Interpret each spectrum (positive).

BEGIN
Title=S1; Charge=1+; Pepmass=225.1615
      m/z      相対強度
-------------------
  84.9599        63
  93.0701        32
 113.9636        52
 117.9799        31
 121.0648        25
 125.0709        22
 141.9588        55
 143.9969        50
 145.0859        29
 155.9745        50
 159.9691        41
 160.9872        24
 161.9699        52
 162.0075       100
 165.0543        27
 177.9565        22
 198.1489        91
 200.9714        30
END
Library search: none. Formula: undetermined. Small ions: 93.0701 C7H9+. Retention time: 160 s.

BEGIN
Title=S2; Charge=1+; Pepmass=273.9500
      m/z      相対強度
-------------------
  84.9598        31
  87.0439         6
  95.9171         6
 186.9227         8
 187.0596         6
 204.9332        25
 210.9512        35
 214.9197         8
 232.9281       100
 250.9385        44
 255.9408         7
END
Reads as inorganic or metal-containing ion. Retention time: 158 s.

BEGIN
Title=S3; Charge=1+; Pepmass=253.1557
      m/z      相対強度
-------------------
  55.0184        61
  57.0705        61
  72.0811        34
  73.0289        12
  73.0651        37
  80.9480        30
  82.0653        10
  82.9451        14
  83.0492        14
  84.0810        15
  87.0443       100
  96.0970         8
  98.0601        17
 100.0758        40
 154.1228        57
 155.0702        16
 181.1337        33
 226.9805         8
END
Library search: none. Formula candidates: C13H21N2O3+, score 0.15. Small ions: 154.1228 C9H16NO+, 87.0443 C4H7O2+, 84.0810 C5H10N+, 82.0653 C5H8N+, 73.0651 C4H9O+, 73.0289 C3H5O2+, 72.0811 C4H10N+, 57.0705 C4H9+, 55.0184 C3H3O+. Retention time: 178 s.

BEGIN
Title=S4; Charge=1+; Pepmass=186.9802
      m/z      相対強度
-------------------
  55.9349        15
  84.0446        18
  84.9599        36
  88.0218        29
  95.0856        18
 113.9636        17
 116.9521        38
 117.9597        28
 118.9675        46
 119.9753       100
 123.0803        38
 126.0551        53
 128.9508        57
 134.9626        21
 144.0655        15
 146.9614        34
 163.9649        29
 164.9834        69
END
Reads as inorganic or metal-containing ion. Retention time: 21 s.

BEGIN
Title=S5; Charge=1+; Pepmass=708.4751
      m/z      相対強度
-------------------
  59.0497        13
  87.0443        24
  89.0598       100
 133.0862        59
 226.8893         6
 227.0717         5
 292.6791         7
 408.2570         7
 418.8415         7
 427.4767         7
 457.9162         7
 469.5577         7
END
C32H70NO15+; most likely C32H66O15 as [M+NH4]+. No structure assigned. Retention time: 156 s.
Fragment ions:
- 59.0497 C3H7O+
- 87.0443 C4H7O2+
- 89.0598 C4H9O2+
- 133.0862 C6H13O3+
- 227.0717 C14H11O3+

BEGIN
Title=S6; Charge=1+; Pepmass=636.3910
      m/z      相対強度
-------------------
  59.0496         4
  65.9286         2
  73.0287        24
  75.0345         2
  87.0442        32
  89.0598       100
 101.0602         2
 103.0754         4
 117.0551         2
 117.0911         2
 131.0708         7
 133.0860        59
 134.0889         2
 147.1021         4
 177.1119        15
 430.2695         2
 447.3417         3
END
Tentative composition C28H59O15+. The selected precursor is its M+1 isotope peak. Retention time: 139 s.

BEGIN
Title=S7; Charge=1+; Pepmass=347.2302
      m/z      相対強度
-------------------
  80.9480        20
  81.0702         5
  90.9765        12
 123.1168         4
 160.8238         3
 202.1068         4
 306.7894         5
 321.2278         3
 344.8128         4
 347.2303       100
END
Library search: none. Formula: undetermined. Small ions: 123.1168 C9H15+, 81.0702 C6H9+. Retention time: 168 s.

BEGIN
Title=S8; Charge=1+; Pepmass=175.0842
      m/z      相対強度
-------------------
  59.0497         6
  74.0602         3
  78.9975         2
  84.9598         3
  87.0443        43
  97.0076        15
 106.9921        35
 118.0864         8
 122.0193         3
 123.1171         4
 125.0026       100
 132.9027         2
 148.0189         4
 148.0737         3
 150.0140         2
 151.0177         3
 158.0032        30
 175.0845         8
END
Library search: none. Formula: undetermined. Small ions: 118.0864 C5H12NO2+, 59.0497 C3H7O+. Retention time: 102 s.

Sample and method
MS platform: Q Exactive
Run type: blank
Method: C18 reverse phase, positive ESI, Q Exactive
Tags: SEED, untargeted metabolomics, fecal
Accession: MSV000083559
